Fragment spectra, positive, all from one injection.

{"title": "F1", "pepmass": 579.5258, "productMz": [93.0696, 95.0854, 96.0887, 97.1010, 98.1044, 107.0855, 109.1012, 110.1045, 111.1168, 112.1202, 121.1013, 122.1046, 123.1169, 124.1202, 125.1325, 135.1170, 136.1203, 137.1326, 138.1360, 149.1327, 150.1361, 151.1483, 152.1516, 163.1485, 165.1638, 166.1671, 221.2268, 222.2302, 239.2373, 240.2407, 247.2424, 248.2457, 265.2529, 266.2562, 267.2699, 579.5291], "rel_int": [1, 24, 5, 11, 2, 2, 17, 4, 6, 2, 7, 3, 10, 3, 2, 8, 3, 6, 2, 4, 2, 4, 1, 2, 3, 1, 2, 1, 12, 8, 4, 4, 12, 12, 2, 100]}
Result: Fragments with one fitting formula: 165.1638 C12H21+, 163.1485 C12H19+, 151.1483 C11H19+, 149.1327 C11H17+, 137.1326 C10H17+, 135.1170 C10H15+, 125.1325 C9H17+, 123.1169 C9H15+, 121.1013 C9H13+, 111.1168 C8H15+, 109.1012 C8H13+, 107.0855 C8H11+, 97.1010 C7H13+, 95.0854 C7H11+, 93.0696 C7H9+. No confident formula. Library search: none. Elutes at 71.4 min.

{"title": "F2", "pepmass": 908.8055, "charge": "1+", "productMz": [95.0853, 109.1011, 121.1012, 135.1168, 184.0732, 265.2526, 597.4864, 601.5189, 603.5347, 604.5383, 605.5473, 623.4992, 625.5167, 626.5195, 627.5276, 651.5306], "rel_int": [7, 5, 4, 4, 10, 13, 4, 4, 84, 63, 7, 7, 100, 75, 8, 5], "ion": ["C7H11+", "C8H13+", "C9H13+", "C10H15+", "", "C18H33O+", "C39H65O4+", "C39H69O4+", "C39H71O4+", "", "C39H73O4+", "", "C41H69O4+", "", "", ""]}
Result: Best ion formula, uncertain: C59H106NO5+. This ion alone may not settle the call. (p = 0.57). Elutes at 71.4 min.

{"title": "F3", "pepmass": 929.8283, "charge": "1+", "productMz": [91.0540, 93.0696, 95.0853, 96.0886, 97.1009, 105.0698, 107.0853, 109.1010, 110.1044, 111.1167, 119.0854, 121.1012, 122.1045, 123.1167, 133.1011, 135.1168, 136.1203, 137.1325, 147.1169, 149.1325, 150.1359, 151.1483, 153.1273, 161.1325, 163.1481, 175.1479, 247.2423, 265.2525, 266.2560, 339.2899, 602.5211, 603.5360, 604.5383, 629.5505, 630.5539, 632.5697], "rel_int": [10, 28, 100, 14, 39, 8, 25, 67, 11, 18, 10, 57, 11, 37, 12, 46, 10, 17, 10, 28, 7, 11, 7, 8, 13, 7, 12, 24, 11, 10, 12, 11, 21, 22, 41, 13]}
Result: Best ion formula, uncertain: C59H110NO6+. Elutes at 71.5 min.

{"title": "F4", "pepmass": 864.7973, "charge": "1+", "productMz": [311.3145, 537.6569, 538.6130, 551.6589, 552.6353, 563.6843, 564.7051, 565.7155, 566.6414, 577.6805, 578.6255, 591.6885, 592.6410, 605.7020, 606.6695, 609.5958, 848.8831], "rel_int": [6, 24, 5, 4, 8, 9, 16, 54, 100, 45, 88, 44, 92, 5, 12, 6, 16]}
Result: Best ion formula, uncertain: C54H106NO6+. This scan alone may not settle the call. Elutes at 71.5 min.

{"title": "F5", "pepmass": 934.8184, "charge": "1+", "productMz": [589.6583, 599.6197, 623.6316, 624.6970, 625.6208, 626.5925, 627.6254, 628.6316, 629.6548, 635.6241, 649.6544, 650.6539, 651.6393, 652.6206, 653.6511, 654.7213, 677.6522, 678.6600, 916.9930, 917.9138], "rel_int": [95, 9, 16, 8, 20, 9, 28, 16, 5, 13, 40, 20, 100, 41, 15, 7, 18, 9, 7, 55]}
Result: Best ion formula, uncertain: C61H108NO5+. This scan alone may not settle the call. Elutes at 71.6 min.

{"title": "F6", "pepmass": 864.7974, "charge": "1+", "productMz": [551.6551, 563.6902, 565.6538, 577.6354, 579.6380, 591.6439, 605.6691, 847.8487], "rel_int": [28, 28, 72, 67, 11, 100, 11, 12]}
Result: Best ion formula, uncertain: C54H106NO6+. This scan alone may not settle the call. Elutes at 71.6 min.

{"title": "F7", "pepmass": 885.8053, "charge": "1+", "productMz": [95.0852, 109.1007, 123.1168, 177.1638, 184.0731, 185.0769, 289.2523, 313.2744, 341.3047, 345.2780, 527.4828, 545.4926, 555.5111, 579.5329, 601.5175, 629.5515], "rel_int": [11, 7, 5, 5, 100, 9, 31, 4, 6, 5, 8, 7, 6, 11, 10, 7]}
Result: Fragments with one fitting formula: 109.1007 C8H13+, 95.0852 C7H11+. No confident formula. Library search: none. Elutes at 71.7 min.

{"title": "F8", "pepmass": 931.8386, "charge": "1+", "productMz": [93.0697, 95.0852, 96.0881, 97.1009, 107.0851, 109.1008, 111.1175, 121.1012, 123.1164, 135.1176, 136.1192, 163.1485, 265.2523, 266.2561, 290.2542, 578.5223, 579.5290, 580.5277, 581.5361, 601.5124, 605.5494, 606.5507, 607.5556, 608.5577, 625.5185, 628.5391, 629.5430, 630.5503, 631.5551, 632.5587, 647.4990, 649.5194, 657.5692, 658.5797, 675.4604, 675.5136], "rel_int": [17, 72, 18, 31, 26, 50, 16, 28, 19, 26, 16, 16, 20, 20, 25, 17, 40, 16, 22, 21, 33, 50, 68, 43, 26, 33, 96, 100, 64, 82, 47, 20, 37, 41, 32, 30], "ion": ["C7H9+", "C7H11+", "", "C7H13+", "C8H11+", "C8H13+", "C8H15+", "C9H13+", "C9H15+", "C10H15+", "", "C12H19+", "C18H33O+", "", "", "", "", "C36H70NO4+", "", "C34H69N2O6+", "", "", "", "", "", "", "", "", "C40H73NO4+•", "C40H74NO4+", "", "", "C42H75NO4+•", "C42H76NO4+", "", ""]}
Result: Best ion formula, uncertain: C58H111N2O6+. This ion alone may not settle the call. (p = 0.82). Elutes at 71.7 min.

{"title": "F9", "pepmass": 509.4901, "charge": "1+", "productMz": [95.0852, 97.1009, 99.1166, 109.1010, 111.1167, 113.1324, 123.1167, 127.1484, 137.1325, 141.1635, 151.1490, 193.1947, 211.2056, 229.2162, 239.2375, 269.2474, 273.9761, 281.2834, 315.0027, 346.8658, 348.8735, 357.3898, 366.8850, 450.9782, 509.4926], "rel_int": [24, 14, 7, 22, 12, 7, 14, 4, 10, 2, 2, 5, 37, 11, 3, 17, 7, 2, 5, 2, 7, 2, 4, 40, 100], "ion": ["C7H11+", "C7H13+", "C7H15+", "C8H13+", "C8H15+", "C8H17+", "C9H15+", "C9H19+", "C10H17+", "C10H21+", "C11H19+", "C14H25+", "C14H27O+", "C14H29O2+", "C16H31O+", "C17H33O2+", "", "C19H37O+", "", "", "", "", "", "", "C33H65O3+ precursor"]}
Result: Best ion formula, uncertain: C33H65O3+. This scan alone may not settle the call. (p = 0.79). Elutes at 71.8 min.

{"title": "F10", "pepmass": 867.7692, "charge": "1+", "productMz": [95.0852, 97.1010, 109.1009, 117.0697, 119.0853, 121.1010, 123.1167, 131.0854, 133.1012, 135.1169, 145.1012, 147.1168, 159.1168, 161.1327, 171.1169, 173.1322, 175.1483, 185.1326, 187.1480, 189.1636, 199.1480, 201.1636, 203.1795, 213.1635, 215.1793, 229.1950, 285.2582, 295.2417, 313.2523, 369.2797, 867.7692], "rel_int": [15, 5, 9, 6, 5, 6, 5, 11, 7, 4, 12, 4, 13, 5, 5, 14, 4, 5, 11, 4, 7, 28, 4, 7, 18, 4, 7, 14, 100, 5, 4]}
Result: Fragments with one fitting formula: 173.1322 C13H17+, 171.1169 C13H15+, 161.1327 C12H17+, 159.1168 C12H15+, 145.1012 C11H13+, 133.1012 C10H13+, 131.0854 C10H11+, 123.1167 C9H15+, 121.1010 C9H13+, 119.0853 C9H11+, 117.0697 C9H9+, 109.1009 C8H13+, 95.0852 C7H11+. No confident formula. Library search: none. Elutes at 71.8 min.

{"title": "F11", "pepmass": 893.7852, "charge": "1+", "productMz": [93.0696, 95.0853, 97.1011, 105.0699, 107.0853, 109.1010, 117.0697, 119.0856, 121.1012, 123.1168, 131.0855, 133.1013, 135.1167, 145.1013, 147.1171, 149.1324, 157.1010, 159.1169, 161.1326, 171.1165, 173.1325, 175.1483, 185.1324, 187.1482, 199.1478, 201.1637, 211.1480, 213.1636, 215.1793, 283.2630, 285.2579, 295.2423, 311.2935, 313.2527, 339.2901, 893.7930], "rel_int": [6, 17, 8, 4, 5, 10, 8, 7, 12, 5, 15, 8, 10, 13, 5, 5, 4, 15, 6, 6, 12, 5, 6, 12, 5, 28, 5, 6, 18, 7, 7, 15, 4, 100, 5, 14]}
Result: Fragments with one fitting formula: 173.1325 C13H17+, 171.1165 C13H15+, 161.1326 C12H17+, 159.1169 C12H15+, 149.1324 C11H17+, 147.1171 C11H15+, 145.1013 C11H13+, 135.1167 C10H15+, 133.1013 C10H13+, 131.0855 C10H11+, 121.1012 C9H13+, 119.0856 C9H11+, 117.0697 C9H9+, 109.1010 C8H13+, 97.1011 C7H13+, 95.0853 C7H11+, 93.0696 C7H9+. No confident formula. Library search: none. Elutes at 71.8 min.

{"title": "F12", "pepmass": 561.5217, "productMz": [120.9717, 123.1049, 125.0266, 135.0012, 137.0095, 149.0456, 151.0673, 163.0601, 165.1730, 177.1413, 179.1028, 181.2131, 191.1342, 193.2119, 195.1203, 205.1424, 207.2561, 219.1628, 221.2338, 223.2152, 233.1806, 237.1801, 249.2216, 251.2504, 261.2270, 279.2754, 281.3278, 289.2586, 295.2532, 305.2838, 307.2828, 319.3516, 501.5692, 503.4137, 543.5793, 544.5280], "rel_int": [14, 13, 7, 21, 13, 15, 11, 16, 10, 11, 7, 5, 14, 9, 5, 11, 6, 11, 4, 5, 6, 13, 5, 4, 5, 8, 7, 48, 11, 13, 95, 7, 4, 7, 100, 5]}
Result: Best ion formula, uncertain: C37H69O3+. This ion alone may not settle the call. Some main peaks are unassigned, so the spectrum may be mixed. Elutes at 71.9 min.

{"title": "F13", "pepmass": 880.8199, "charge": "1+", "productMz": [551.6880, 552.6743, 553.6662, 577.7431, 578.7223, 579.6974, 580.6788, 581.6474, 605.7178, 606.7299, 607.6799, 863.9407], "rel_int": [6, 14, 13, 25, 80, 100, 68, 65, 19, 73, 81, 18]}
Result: Best ion formula, uncertain: C55H108NO6+. What was isolated is the M+2 isotope of that ion. Elutes at 71.9 min.

{"title": "F14", "pepmass": 936.8347, "charge": "1+", "productMz": [95.0855, 97.1008, 109.1013, 111.1164, 121.1011, 123.1170, 135.1167, 149.1328, 247.2409, 265.2523, 293.2832, 603.5343, 604.5381, 625.5165, 626.5195, 631.5654, 632.5697, 650.5211, 651.5214, 653.5472, 654.5524], "rel_int": [13, 6, 6, 5, 7, 6, 6, 4, 5, 17, 9, 61, 29, 67, 32, 96, 53, 6, 6, 100, 58], "ion": ["C7H11+", "C7H13+", "C8H13+", "C8H15+", "C9H13+", "C9H15+", "C10H15+", "C11H17+", "C18H31+", "C18H33O+", "C20H37O+", "C39H71O4+", "", "C41H69O4+", "", "C41H75O4+", "", "", "", "C43H73O4+", ""]}
Result: Best ion formula, uncertain: C61H110NO5+. Elutes at 71.9 min.

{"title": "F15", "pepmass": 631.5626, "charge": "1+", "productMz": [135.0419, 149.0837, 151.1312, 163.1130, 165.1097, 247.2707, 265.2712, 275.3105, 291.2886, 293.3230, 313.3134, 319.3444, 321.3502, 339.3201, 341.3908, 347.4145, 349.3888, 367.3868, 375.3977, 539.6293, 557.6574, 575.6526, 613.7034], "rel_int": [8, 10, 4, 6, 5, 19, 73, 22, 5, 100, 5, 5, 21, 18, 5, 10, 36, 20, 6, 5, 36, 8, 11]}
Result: Best ion formula, uncertain: C41H75O4+. This scan alone may not settle the call. Elutes at 72.1 min.

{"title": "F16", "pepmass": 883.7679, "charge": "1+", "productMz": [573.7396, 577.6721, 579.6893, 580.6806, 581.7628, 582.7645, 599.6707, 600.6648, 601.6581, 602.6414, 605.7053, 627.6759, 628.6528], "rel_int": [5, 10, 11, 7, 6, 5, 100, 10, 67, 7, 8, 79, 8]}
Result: Ion formula C55H104NaO6+; adduct and structure open. This scan alone may not settle the call. Elutes at 72.1 min.

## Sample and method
Sample origin: Homo sapiens
Mass spectrometer: LTQ Orbitrap Velos
Run details: method: lipidomics, positive mode; material: Calu-3 2B4 cells; time: 0 hours; treatment: MERS-CoV expressing RFP infection
Study: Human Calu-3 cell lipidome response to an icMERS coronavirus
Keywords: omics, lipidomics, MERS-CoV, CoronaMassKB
